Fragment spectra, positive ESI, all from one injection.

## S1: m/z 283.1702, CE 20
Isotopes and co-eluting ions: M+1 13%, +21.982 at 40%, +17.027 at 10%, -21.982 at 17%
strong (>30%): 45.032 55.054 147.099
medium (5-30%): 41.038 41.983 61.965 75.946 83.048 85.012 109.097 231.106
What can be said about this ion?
Ion formula C12H27O7+; adduct and structure open. A better scan would help confirm this. Observed at 1719 s.
Ranked candidates for C12H26O7 [M+H]+: 0.30 Hexaethylene glycol, OCCOCCOCCOCCOCCOCCO; 0.70 not listed
Peaks: 41.038 C3H5+; 45.032 C2H5O+; 55.054 C4H7+; 83.048 C5H7O+

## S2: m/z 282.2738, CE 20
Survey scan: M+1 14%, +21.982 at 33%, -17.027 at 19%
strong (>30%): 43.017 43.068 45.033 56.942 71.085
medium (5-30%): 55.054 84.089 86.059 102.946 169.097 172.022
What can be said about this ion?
Best ion formula, uncertain: C18H36NO+. A better scan would help confirm this. Observed at 1720 s.
Ranked candidates for C18H37NO2 [M+H-H2O]+: 0.10 Palmitoylethanolamide, CCCCCCCCCCCCCCCC(=O)NCCO; 0.90 not listed
Peaks: 43.017 C2H3O+; 45.033 C2H5O+; 55.054 C4H7+; 71.085 C5H11+; 86.059 C4H8NO+

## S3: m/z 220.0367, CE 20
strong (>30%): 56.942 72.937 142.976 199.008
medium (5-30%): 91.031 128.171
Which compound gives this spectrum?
Reads as inorganic or metal-containing ion. Observed at 1720 s.

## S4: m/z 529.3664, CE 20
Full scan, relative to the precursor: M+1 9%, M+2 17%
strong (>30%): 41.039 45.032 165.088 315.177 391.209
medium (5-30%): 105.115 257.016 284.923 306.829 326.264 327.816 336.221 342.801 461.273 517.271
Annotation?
By mass alone: 45.032 C2H5O+, 41.039 C3H5+. Observed at 1720 s.

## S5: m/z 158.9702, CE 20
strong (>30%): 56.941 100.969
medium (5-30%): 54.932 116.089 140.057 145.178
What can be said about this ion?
Reads as inorganic or metal-containing ion. Observed at 1719 s.

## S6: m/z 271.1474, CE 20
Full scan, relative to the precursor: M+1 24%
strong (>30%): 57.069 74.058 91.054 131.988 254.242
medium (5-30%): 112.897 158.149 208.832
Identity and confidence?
By mass alone: 74.058 C3H8NO+, 57.069 C4H9+. Observed at 1719 s.

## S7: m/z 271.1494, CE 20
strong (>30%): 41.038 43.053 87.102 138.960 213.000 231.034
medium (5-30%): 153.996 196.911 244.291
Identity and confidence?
By mass alone: 43.053 C3H7+, 41.038 C3H5+. Observed at 1720 s.

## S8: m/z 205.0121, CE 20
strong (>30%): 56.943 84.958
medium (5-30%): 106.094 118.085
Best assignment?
Reads as inorganic or metal-containing ion. Observed at 1720 s.

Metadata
Species: Homo sapiens
Instrument: Bruker TIMS tof MS
Study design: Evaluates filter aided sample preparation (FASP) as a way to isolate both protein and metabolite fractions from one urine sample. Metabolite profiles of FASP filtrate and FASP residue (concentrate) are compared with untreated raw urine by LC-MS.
Extract: FASP filtrate
Material: urine
Run details: sample source: Urine; chromatography: Reversed phase; Bruker Intensity Solo 1.8 C18-2 (2.1 × 100 mm 1.8 μm 90 Å); factor: Metabolite peak Area
Study: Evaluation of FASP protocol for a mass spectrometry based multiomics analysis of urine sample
